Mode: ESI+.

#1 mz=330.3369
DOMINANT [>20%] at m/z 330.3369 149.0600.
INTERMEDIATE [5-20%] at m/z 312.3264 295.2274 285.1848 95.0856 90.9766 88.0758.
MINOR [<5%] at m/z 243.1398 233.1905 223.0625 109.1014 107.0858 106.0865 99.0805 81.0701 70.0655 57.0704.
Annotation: Neutral losses: H2O to 312.3264. Assigned ions: 312.3264 C20H42NO+, 95.0856 C7H11+, 88.0758 C4H10NO+. Ion formula C20H44NO2+; adduct and structure open. RT = 5.1 min

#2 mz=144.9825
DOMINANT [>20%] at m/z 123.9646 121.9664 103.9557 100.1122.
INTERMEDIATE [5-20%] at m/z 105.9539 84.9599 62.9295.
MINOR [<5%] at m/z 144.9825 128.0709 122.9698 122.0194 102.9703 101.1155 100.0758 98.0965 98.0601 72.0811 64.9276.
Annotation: Likely inorganic or metal-containing ion. Confidence 0.80. RT = 5.3 min

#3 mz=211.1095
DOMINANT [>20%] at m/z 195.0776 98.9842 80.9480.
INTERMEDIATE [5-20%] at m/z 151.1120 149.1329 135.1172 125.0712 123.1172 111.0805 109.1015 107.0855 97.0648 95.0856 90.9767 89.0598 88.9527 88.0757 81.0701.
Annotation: Fragments: 195.0776 C7H16O4P+, 98.9842 H4O4P+. Tentatively Di-n-butyl phosphate, CCCCOP(=O)(O)OCCCC (C8H19O4P, [M+H]+). Class: Organic phosphoric acids and derivatives. Confidence 0.58. RT = 5.3 min.
Candidates for C8H19O4P [M+H]+, with the chance of each: Di-n-butyl phosphate, CCCCOP(=O)(O)OCCCC (58%); Octyl dihydrogen phosphate, CCCCCCCCOP(=O)(O)O (7%); not listed (35%)

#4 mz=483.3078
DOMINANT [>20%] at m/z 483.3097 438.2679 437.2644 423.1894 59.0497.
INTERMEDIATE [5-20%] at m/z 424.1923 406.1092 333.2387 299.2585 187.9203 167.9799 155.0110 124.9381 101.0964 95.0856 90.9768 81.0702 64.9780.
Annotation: Fragments with one fitting formula: 101.0964 C6H13O+, 95.0856 C7H11+, 81.0702 C6H9+, 59.0497 C3H7O+. No confident formula. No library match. RT = 5.1 min

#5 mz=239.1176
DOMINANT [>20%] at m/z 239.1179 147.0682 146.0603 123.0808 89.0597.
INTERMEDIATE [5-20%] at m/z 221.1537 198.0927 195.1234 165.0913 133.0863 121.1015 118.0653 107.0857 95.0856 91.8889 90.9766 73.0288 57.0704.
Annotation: Tentative composition C15H15N2O+. A better scan would help confirm this. RT = 5.3 min

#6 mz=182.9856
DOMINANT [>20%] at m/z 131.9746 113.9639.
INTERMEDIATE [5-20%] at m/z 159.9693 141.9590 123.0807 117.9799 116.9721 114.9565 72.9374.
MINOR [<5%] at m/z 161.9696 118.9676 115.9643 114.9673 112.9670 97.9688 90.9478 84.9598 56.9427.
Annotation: Likely inorganic or metal-containing ion. Confidence 0.80. RT = 5.3 min

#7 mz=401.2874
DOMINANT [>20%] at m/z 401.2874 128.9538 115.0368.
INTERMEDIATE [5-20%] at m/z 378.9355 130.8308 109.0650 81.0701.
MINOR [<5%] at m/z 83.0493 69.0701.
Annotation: Ion C20H42NaO6+, likely [M+Na]+ of C20H42O6; structure open. A better scan would help confirm this. Confidence 0.80. RT = 5.2 min

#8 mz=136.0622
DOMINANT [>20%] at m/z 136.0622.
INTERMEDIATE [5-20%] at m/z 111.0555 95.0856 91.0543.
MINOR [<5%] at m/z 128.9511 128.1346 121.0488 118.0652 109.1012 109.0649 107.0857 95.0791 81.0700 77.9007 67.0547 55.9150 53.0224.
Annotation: Tentative composition C5H6N5+. RT = 5.2 min

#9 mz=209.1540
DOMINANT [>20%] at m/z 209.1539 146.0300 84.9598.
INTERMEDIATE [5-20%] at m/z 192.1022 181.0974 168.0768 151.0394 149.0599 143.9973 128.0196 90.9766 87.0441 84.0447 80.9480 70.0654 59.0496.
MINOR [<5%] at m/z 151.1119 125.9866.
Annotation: Fragments with one fitting formula: 151.1119 C10H15O+, 87.0441 C4H7O2+, 59.0496 C3H7O+. No confident formula. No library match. RT = 5.2 min

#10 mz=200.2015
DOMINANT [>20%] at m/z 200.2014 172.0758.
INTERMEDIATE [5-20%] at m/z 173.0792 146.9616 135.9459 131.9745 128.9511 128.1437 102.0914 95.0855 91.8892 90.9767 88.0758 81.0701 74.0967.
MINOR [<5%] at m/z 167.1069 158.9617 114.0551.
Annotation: Main product ions: 128.1437 C8H18N+, 88.0758 C4H10NO+. Tentative composition C12H26NO+. RT = 5.1 min

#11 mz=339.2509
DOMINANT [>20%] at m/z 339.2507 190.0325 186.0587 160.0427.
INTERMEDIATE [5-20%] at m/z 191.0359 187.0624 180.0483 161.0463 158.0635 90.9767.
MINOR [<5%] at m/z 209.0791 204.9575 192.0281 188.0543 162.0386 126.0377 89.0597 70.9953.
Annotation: Tentative composition C18H36NaO4+. Much of the strong signal is not assigned to this ion. RT = 5.1 min

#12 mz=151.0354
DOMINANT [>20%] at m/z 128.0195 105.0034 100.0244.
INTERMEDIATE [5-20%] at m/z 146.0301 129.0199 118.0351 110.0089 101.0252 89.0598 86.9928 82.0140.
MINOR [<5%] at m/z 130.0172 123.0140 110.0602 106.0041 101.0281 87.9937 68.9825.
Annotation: Probably not a sample metabolite as such: magnesium adduct ion, MgC5H7N2O2+. Confidence 0.79. RT = 5.2 min

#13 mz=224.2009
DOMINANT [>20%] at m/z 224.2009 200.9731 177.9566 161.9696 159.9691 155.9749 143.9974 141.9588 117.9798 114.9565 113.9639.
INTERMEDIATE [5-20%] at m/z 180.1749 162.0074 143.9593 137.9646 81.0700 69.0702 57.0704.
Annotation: Peaks explained: 180.1749 C12H22N+, 81.0700 C6H9+, 69.0702 C5H9+, 57.0704 C4H9+. Ion formula C14H26NO+; adduct and structure open. Much of the strong signal is not assigned to this ion. RT = 5.2 min

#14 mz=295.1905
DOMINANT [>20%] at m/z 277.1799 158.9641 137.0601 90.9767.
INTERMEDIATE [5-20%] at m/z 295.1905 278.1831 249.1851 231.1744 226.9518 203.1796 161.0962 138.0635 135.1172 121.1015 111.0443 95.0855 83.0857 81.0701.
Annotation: Neutral losses: H2O to 277.1799, CH2O2 to 249.1851, CH2O2 + H2O to 231.1744. Fragment formulas: 277.1799 C17H25O3+, 231.1744 C16H23O+, 137.0601 C8H9O2+, 111.0443 C6H7O2+. Ion C17H27O4+, likely [M+H]+ of C17H26O4; structure open. Confidence 0.80. RT = 5.2 min

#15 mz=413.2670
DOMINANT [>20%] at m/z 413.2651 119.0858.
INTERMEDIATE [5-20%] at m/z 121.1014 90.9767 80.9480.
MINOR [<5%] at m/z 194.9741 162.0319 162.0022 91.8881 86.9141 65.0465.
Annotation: Tentatively 7alpha-hydroxy-3-oxo-5beta-cholan-24-oate, CC(CCC(=O)O)C1CCC2C3C(O)CC4CC(=O)CCC4(C)C3CCC12C or a related isomer (C24H38O4, [M+Na]+). A better scan would help confirm this. Confidence 0.53. RT = 5.1 min.
Candidates for C24H38O4 [M+Na]+, with the chance of each: 7alpha-hydroxy-3-oxo-5beta-cholan-24-oate, CC(CCC(=O)O)C1CCC2C3C(O)CC4CC(=O)CCC4(C)C3CCC12C (19%); CC(CCC(=O)O)C1CCC2C3CC(=O)C4CC(O)CCC4(C)C3CCC12C (12%); Apocholic acid, CC(CCC(=O)O)C1CCC2=C3CCC4CC(O)CCC4(C)C3CC(O)C21C (10%); 3beta-Hydroxy-11-oxo-5beta-cholan-24-oic Acid, CC(CCC(=O)O)C1CCC2C3CCC4CC(O)CCC4(C)C3C(=O)CC12C (5%); not listed (54%)
